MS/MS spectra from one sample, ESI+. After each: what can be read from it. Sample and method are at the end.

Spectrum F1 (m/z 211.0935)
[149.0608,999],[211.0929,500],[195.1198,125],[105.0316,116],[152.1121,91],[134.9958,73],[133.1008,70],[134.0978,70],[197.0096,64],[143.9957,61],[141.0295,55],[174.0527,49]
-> Tentative composition C9H16NaO4+. This scan alone may not settle the call. Retention time: 37 s.

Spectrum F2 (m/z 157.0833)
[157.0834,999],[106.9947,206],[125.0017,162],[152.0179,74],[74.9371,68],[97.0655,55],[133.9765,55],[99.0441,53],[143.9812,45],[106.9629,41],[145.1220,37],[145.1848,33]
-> Tentative composition C6H14NaO3+. This spectrum alone may not be enough to confirm it. Retention time: 39 s.

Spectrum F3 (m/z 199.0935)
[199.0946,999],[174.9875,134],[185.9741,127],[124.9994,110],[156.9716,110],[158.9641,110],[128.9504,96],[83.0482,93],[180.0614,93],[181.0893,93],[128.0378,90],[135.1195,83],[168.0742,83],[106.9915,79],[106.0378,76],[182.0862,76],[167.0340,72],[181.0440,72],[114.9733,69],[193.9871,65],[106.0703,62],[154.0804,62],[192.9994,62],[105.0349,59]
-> Tentative composition C8H16NaO4+. This ion alone may not settle the call. Retention time: 43 s.

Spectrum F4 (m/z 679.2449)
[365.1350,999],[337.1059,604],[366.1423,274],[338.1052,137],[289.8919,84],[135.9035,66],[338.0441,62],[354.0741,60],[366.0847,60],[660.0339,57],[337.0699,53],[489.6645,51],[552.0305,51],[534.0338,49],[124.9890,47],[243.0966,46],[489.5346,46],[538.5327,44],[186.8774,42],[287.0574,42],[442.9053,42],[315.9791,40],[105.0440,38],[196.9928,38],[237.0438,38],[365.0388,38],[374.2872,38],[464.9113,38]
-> No confident formula. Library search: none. Retention time: 49 s.

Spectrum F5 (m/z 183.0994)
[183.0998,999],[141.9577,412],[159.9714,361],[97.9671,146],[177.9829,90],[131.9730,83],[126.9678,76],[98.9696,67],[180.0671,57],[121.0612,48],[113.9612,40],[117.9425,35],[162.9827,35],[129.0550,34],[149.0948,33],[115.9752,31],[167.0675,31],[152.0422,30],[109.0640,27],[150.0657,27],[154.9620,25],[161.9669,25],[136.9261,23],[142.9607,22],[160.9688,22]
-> Reads as inorganic or metal-containing ion. (p = 0.80). Retention time: 54 s.

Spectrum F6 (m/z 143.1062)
[143.1066,999] = precursor,[125.0968,389] = C8H13O+ loss of H2O,[107.0835,182],[97.1019,175] = C7H13+ loss of CH2O2,[85.0655,167] = C5H9O+ loss of C3H6O,[126.0995,48],[86.0721,34],[127.0536,21],[114.9663,21],[118.0441,20],[125.0206,18],[139.0135,18],[131.9711,16],[127.9746,14],[90.9465,13],[81.0722,12],[122.0178,12],[115.9795,11],[83.0851,11],[89.0594,11],[125.0625,11]
-> C8H15O2+; most likely C8H14O2 as [M+H]+. No structure assigned. This scan alone may not settle the call. (p = 0.92). Retention time: 57 s.
Chance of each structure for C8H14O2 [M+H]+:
- 0.09 gamma-Octanolactone, CCCCC1CCC(=O)O1
- 0.04 3,6-Octanedione, CCC(=O)CCC(=O)CC
- 0.03 6-methylheptane-2,5-dione, CC(=O)CCC(=O)C(C)C
- 0.03 3-methylheptane-2,6-dione, CC(=O)CCC(C)C(C)=O
- 0.03 2,5-Octanedione, CCCC(=O)CCC(C)=O
- 0.78 not listed

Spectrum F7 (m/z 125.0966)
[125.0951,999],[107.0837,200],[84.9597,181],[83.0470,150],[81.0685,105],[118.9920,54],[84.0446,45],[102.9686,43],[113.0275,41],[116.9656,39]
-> Composition C8H13O+; not identified further. This scan alone may not settle the call. Retention time: 57 s.

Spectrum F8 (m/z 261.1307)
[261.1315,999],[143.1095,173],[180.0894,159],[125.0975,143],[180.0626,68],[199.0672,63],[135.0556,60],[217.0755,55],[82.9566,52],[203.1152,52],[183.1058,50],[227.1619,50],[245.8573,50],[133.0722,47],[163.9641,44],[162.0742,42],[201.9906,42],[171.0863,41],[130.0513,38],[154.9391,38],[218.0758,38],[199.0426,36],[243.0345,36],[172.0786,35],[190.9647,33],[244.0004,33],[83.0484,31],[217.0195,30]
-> Tentative composition C10H22NaO6+. This ion alone may not settle the call. Retention time: 58 s.

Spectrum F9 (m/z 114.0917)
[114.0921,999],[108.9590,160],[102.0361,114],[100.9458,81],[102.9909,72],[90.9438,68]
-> Tentative composition C6H12NO+. Retention time: 62 s.

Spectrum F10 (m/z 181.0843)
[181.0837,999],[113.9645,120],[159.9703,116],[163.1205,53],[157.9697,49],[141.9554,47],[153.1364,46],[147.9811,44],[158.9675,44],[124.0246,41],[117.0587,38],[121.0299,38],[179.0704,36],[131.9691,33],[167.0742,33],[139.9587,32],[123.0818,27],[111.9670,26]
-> Reads as inorganic or metal-containing ion. This scan alone may not settle the call. (p = 0.74). Retention time: 65 s.

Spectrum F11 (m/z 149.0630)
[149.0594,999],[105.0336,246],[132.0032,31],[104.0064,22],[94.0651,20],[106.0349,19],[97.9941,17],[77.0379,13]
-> No confident formula. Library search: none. Retention time: 66 s.

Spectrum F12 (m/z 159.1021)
[141.0901,999] = C8H13O2+ loss of H2O,[97.0643,547] = C6H9O+ loss of C2H6O2,[125.0021,475],[116.9769,255],[159.1016,197] = precursor,[81.0688,178] = C6H9+ loss of C2H6O3,[123.0786,172],[141.9585,144],[97.9668,133],[115.9814,114],[114.9733,103],[98.0675,75],[93.0379,72],[153.9579,64],[106.9831,61],[131.9688,58]
-> Tentative composition C8H15O3+. (p = 0.53). Retention time: 66 s.

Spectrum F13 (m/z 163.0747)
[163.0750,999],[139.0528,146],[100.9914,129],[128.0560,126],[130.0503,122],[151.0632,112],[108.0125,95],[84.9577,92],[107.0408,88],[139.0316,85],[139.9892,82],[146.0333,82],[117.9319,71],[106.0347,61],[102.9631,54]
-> Tentative composition C10H11O2+. This scan alone may not settle the call. Retention time: 68 s.

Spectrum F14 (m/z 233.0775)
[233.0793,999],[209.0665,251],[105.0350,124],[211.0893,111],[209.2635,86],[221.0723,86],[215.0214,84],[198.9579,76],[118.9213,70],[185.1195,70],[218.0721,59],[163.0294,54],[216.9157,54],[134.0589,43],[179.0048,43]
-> Tentative composition C11H14NaO4+. This scan alone may not settle the call. Retention time: 78 s.

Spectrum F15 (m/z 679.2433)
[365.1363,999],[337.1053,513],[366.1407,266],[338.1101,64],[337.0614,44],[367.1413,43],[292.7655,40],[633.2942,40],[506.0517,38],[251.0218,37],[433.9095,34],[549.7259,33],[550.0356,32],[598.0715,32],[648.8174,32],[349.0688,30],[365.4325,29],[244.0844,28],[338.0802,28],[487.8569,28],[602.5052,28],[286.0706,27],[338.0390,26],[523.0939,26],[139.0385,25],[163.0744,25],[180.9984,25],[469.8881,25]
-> C35H35N8O5S+; most likely C35H34N8O5S as [M+H]+. No structure assigned. This scan alone may not settle the call. (p = 0.74). Retention time: 88 s.
Chance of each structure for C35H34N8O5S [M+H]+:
- 0.22 [C-]#[N+]C(=Cc1cc2c(s1)-c1ccc(N(C)CCOC(=O)NCc3ccc(COc4nc(N)nc5nc[nH]c45)cc3)cc1C2(C)C)C(=O)OC
- 0.08 COC(=O)C(C#N)=Cc1cc2c(s1)-c1ccc(N(C)CCOC(=O)NCc3ccc(COc4nc(N)nc5nc[nH]c45)cc3)cc1C2(C)C
- 0.70 not listed

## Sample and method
Sample origin: Homo sapiens
Instrument: maXis
Study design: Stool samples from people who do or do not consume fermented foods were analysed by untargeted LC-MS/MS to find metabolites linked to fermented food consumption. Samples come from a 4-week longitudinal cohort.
Run details: material: feces
Data set: Danone fermentation study
